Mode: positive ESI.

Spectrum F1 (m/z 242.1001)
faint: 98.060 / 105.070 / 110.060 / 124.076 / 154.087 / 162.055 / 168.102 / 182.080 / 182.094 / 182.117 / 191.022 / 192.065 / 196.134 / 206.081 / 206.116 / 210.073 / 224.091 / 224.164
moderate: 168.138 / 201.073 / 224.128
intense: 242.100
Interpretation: Tentative composition C9H17NNaO5+. tR 75 s.

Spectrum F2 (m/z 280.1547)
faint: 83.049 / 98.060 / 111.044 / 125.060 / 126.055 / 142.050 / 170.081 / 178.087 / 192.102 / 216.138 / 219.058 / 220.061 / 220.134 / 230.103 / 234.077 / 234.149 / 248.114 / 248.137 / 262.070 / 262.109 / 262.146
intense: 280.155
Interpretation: Composition C15H22NO4+; not identified further. This scan alone may not settle the call. (p = 0.91). tR 76 s.
Assigned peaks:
280.155 precursor
234.149 C14H20NO2+ (loss of CH2O2)
220.134 C13H18NO2+ (loss of C2H4O2)
216.138 C14H18NO+ (loss of CH2O2 + H2O)
192.102 C11H14NO2+ (loss of C4H8O2)
178.087 C10H12NO2+
170.081 C8H12NO3+
142.050 C6H8NO3+
126.055 C6H8NO2+
125.060 C7H9O2+
111.044 C6H7O2+
98.060 C5H8NO+
83.049 C5H7O+

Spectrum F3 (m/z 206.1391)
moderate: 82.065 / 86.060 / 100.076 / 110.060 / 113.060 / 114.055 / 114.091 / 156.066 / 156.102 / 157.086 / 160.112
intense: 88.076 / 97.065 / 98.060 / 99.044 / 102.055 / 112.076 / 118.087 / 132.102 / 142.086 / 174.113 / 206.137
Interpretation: Likely formula C9H19NO4 ([M+H]+, ion C9H20NO4+). (p = 0.88). tR 77 s.
Assigned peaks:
206.137 precursor
174.113 C8H16NO3+ (loss of CH4O)
157.086 C8H13O3+ (loss of CH7NO)
156.102 C8H14NO2+ (loss of CH6O2)
142.086 C7H12NO2+ (loss of C2H8O2)
132.102 C6H14NO2+ (loss of C3H6O2)
118.087 C5H12NO2+ (loss of C4H8O2)
114.091 C6H12NO+ (loss of C3H8O3)
113.060 C6H9O2+ (loss of C3H11NO2)
112.076 C6H10NO+ (loss of C3H10O3)
110.060 C6H8NO+ (loss of C3H12O3)
102.055 C4H8NO2+
100.076 C5H10NO+
99.044 C5H7O2+
98.060 C5H8NO+
97.065 C6H9O+
88.076 C4H10NO+
86.060 C4H8NO+
82.065 C5H8N+

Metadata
Source given for the study: environmental samples
Instrument: Q Exactive
Run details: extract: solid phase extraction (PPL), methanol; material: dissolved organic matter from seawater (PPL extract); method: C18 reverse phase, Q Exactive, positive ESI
Data set: Lab ETNP 2017 and 2018
Tags: DOM, marine metabolomes
